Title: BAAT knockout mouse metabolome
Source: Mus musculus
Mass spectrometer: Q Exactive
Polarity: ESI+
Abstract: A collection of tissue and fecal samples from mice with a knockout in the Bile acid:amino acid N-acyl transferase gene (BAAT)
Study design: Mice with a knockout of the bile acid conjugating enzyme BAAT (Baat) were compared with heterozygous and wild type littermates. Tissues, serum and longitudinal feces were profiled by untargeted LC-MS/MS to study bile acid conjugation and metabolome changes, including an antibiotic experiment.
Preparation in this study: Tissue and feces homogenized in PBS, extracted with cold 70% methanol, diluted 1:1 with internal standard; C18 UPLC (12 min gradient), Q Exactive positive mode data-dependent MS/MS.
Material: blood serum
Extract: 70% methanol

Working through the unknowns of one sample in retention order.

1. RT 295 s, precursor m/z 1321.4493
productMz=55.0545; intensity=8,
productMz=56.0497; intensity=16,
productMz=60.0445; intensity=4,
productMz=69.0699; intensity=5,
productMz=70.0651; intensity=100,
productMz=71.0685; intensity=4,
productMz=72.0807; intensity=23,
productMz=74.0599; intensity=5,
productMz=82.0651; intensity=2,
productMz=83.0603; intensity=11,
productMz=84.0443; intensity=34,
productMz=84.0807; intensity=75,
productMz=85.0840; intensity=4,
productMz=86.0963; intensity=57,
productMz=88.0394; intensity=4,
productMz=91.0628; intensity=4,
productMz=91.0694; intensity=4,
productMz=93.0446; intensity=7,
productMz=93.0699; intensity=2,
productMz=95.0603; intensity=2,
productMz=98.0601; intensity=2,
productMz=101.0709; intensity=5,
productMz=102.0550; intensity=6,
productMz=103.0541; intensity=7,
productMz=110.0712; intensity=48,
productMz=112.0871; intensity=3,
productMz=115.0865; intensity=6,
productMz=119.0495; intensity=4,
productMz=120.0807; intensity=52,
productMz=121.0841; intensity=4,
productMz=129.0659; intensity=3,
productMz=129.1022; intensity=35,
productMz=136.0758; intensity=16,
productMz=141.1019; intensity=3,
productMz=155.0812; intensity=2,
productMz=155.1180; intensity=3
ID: By mass alone: 136.0758 C8H10NO+, 129.1022 C6H13N2O+, 120.0807 C8H10N+, 115.0865 C5H11N2O+, 110.0712 C5H8N3+, 103.0541 C8H7+, 102.0550 C4H8NO2+, 93.0446 C5H5N2+, 86.0963 C5H12N+, 84.0807 C5H10N+, 84.0443 C4H6NO+, 83.0603 C4H7N2+, 74.0599 C3H8NO+, 72.0807 C4H10N+, 70.0651 C4H8N+, 56.0497 C3H6N+, 55.0545 C4H7+. Possible markers: 136.0758 (tyrosine immonium), 120.0807 (phenylalanine immonium), 110.0712 (histidine immonium). Formula: undetermined. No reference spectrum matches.

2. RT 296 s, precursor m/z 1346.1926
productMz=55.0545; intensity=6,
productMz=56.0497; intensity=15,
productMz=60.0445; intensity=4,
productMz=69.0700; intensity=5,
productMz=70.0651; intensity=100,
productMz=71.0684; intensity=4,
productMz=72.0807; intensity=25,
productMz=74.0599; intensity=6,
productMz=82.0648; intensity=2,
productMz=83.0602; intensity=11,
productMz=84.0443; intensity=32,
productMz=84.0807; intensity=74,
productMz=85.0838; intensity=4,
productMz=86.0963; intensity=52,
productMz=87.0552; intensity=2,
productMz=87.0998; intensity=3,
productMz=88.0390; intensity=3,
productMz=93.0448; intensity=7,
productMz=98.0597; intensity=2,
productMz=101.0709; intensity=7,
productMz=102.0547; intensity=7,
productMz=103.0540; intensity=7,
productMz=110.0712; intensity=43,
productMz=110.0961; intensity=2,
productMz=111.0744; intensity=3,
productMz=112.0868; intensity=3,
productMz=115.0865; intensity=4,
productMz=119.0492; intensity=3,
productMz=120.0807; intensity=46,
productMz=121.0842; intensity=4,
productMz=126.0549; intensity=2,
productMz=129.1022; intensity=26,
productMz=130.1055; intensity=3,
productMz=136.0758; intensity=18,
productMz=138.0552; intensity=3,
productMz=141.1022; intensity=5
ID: By mass alone: 141.1022 C7H13N2O+, 136.0758 C8H10NO+, 129.1022 C6H13N2O+, 120.0807 C8H10N+, 110.0712 C5H8N3+, 103.0540 C8H7+, 102.0547 C4H8NO2+, 101.0709 C4H9N2O+, 93.0448 C5H5N2+, 86.0963 C5H12N+, 84.0807 C5H10N+, 84.0443 C4H6NO+, 83.0602 C4H7N2+, 74.0599 C3H8NO+, 72.0807 C4H10N+, 70.0651 C4H8N+, 56.0497 C3H6N+, 55.0545 C4H7+. Possible markers: 136.0758 (tyrosine immonium), 120.0807 (phenylalanine immonium), 110.0712 (histidine immonium). Formula: undetermined. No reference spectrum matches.

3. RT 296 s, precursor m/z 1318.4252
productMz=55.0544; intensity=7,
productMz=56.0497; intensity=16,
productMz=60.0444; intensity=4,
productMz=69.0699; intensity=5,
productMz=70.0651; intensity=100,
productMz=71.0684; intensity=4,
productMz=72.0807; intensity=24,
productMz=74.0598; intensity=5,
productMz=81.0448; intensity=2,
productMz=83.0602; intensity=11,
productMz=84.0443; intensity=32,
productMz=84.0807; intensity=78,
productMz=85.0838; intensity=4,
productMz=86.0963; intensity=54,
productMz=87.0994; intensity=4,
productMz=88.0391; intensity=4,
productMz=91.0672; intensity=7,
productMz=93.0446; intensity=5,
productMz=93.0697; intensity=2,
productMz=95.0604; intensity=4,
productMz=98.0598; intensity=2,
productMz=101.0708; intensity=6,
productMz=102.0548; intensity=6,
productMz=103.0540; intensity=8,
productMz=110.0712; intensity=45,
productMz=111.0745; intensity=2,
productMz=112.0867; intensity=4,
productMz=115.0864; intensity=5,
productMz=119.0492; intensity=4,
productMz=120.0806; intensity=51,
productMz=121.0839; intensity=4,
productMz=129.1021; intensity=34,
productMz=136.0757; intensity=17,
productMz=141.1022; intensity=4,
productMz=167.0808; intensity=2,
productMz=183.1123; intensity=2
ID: By mass alone: 136.0757 C8H10NO+, 129.1021 C6H13N2O+, 120.0806 C8H10N+, 110.0712 C5H8N3+, 103.0540 C8H7+, 102.0548 C4H8NO2+, 101.0708 C4H9N2O+, 93.0446 C5H5N2+, 86.0963 C5H12N+, 84.0807 C5H10N+, 84.0443 C4H6NO+, 83.0602 C4H7N2+, 74.0598 C3H8NO+, 72.0807 C4H10N+, 70.0651 C4H8N+, 56.0497 C3H6N+, 55.0544 C4H7+. Possible markers: 136.0757 (tyrosine immonium), 120.0806 (phenylalanine immonium), 110.0712 (histidine immonium). Formula: undetermined. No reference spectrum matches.
